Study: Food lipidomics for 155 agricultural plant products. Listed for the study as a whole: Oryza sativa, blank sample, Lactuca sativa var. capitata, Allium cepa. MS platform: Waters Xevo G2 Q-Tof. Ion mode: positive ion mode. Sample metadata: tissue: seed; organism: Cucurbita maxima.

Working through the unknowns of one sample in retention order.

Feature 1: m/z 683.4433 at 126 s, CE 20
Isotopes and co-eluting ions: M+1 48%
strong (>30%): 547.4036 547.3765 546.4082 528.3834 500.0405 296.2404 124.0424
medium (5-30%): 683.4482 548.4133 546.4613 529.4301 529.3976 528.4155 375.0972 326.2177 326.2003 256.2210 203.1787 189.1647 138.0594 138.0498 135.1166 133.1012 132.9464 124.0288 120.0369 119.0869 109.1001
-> By mass alone: 135.1166 C10H15+, 133.1012 C10H13+. No formula scored well. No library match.

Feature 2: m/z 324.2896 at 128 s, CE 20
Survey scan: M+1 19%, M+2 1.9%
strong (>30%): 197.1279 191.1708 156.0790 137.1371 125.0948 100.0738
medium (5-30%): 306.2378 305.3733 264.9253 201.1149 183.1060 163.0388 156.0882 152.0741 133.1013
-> Best ion formula, uncertain: C20H38NO2+. Some main peaks are unassigned, so the spectrum may be mixed.

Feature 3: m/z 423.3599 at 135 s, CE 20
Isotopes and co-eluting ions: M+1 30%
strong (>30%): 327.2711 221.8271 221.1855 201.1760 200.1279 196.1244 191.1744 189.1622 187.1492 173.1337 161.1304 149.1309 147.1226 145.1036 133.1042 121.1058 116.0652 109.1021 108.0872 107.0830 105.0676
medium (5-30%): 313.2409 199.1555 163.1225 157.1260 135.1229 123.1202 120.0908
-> Best ion formula, uncertain: C30H47O+. Some main peaks are unassigned, so the spectrum may be mixed.

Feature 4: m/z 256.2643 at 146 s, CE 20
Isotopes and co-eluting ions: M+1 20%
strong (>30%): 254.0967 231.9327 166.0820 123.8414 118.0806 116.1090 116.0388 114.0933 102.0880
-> Best ion formula, uncertain: C16H34NO+. This scan alone may not settle the call. Some main peaks are unassigned, so the spectrum may be mixed.

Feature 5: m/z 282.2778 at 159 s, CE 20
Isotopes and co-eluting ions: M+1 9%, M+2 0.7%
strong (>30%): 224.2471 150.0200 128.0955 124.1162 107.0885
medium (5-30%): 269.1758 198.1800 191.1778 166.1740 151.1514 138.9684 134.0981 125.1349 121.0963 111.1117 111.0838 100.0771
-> Best ion formula, uncertain: C18H36NO+. This scan alone may not settle the call. Some main peaks are unassigned, so the spectrum may be mixed.

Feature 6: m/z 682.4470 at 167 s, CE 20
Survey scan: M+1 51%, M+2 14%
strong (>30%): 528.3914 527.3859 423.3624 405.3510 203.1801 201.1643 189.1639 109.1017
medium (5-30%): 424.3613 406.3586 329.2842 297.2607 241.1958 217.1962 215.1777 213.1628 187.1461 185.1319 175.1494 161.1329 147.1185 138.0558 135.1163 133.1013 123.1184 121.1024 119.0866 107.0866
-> [M+H]+ of C44H59NO5; a weak lead is 7-Epizucchini factor A, CC1(COC(=O)c2ccccc2)CCC2(C)CCC3(C)C4=C(CCC3(C)C2C1)C1(C)CCC(OC(=O)c2ccc(N)cc2)C(C)(C)C1CC4O or something close to it. (p = 0.51).
Ranked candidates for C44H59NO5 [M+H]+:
7-Epizucchini factor A, CC1(COC(=O)c2ccccc2)CCC2(C)CCC3(C)C4=C(CCC3(C)C2C1)C1(C)CCC(OC(=O)c2ccc(N)cc2)C(C)(C)C1CC4O: 42%
other: 58%
Peak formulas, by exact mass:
527.3859: C37H51O2+
423.3624: C30H47O+
406.3586: C30H46+•
405.3510: C30H45+
329.2842: C23H37O+
241.1958: C18H25+
217.1962: C16H25+
213.1628: C16H21+
203.1801: C15H23+
201.1643: C15H21+
189.1639: C14H21+
185.1319: C14H17+
175.1494: C13H19+
161.1329: C12H17+
138.0558: C7H8NO2+
135.1163: C10H15+
133.1013: C10H13+
121.1024: C9H13+
119.0866: C9H11+
109.1017: C8H13+
107.0866: C8H11+

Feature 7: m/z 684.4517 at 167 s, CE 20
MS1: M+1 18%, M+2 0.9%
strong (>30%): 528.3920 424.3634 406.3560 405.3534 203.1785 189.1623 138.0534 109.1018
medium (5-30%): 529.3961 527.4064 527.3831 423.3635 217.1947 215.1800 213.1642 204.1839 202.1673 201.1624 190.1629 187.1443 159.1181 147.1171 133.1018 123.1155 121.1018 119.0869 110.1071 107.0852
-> Best ion formula, uncertain: C44H60NO5+. The selected precursor is its M+2 isotope peak. (p = 0.66)

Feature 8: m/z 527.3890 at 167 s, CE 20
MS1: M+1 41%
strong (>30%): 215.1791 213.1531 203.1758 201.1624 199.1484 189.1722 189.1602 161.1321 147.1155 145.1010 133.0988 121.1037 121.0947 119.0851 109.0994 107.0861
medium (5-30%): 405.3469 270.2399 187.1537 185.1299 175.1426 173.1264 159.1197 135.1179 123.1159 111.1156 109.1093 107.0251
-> By mass alone: 161.1321 C12H17+, 145.1010 C11H13+, 135.1179 C10H15+, 119.0851 C9H11+, 107.0861 C8H11+. No formula scored well. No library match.
